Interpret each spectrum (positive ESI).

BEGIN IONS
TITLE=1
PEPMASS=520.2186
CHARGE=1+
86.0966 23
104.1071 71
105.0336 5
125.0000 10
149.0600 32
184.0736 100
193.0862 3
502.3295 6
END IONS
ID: Fragments with one fitting formula: 104.1071 C5H14NO+, 86.0966 C5H12N+. Candidate ion formulas, none certain: C26H34NO10+ (score 0.90, explains 85%). Eluted at 5.6 min.

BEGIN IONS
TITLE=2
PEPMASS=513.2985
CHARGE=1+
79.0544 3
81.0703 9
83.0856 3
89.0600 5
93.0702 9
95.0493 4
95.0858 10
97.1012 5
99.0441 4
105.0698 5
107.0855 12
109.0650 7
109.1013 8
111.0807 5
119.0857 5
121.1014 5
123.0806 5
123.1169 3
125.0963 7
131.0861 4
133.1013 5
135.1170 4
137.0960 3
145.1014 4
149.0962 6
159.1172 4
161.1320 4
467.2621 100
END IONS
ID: Fragments with one fitting formula: 109.1013 C8H13+, 107.0855 C8H11+, 95.0858 C7H11+, 93.0702 C7H9+, 81.0703 C6H9+. Eluted at 5.6 min.

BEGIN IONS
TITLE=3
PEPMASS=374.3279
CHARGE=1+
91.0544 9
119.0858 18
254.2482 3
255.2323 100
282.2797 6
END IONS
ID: Tentatively bis(2-hydroxyethyl)-methyl-(2-tetradecanoyloxyethyl)azanium, CCCCCCCCCCCCCC(=O)OCC[N+](C)(CCO)CCO or a related isomer (C21H44NO4, [M]+). This scan alone may not settle the call. Confidence 0.56. Eluted at 5.6 min.
Ranked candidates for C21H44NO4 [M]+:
  bis(2-hydroxyethyl)-methyl-(2-tetradecanoyloxyethyl)azanium, CCCCCCCCCCCCCC(=O)OCC[N+](C)(CCO)CCO (56%)
  none of these (44%)

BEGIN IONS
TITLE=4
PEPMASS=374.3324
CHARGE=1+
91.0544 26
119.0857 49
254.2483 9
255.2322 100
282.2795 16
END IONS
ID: Fragments with one fitting formula: 119.0857 C9H11+, 91.0544 C7H7+. Eluted at 5.6 min.

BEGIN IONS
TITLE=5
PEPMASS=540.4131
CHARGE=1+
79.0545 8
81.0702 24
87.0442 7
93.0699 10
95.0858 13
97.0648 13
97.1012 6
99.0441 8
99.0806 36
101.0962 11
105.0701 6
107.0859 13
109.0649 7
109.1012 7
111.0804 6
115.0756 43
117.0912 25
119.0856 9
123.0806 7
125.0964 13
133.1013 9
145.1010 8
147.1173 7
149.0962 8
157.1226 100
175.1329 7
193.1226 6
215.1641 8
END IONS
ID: Likely formula C27H54O9 ([M+NH4]+, ion C27H58NO9+). Confidence 0.89. Eluted at 5.6 min.
Ranked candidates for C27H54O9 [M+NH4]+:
  C=CCOCC(C)OCC(C)OCC(C)OCC(C)OCC(C)OCC(C)OCC(C)OCC(C)O (in silico) (20%)
  none of these (80%)

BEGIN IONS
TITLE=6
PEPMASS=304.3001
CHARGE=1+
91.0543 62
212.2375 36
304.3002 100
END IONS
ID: Benzododecinium, CCCCCCCCCCCC[N+](C)(C)Cc1ccccc1 or a close isomer (C21H38N, [M]+). Confidence 0.97. Eluted at 5.7 min.
Ranked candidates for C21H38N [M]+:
  Benzododecinium, CCCCCCCCCCCC[N+](C)(C)Cc1ccccc1 (97%)
  none of these (3%)

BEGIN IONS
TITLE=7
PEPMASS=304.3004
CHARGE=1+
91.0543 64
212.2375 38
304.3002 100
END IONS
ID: Benzododecinium, CCCCCCCCCCCC[N+](C)(C)Cc1ccccc1 or a close isomer (C21H38N, [M]+). Confidence 0.97. Eluted at 5.8 min.
Ranked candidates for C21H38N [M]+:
  Benzododecinium, CCCCCCCCCCCC[N+](C)(C)Cc1ccccc1 (97%)
  none of these (3%)

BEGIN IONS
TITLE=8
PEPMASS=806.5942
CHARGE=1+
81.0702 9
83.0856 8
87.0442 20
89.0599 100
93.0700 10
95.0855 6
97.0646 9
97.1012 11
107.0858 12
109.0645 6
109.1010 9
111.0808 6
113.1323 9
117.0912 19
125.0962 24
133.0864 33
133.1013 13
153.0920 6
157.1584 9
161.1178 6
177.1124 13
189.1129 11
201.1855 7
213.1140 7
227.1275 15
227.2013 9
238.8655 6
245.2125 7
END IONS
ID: Fragments with one fitting formula: 133.0864 C6H13O3+, 125.0962 C8H13O+, 117.0912 C6H13O2+, 89.0599 C4H9O2+, 87.0442 C4H7O2+. Eluted at 5.8 min.

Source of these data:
Study organism: Homo sapiens
Instrument: Q Exactive
Sample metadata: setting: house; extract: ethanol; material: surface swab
Study: Homechem LCMS data
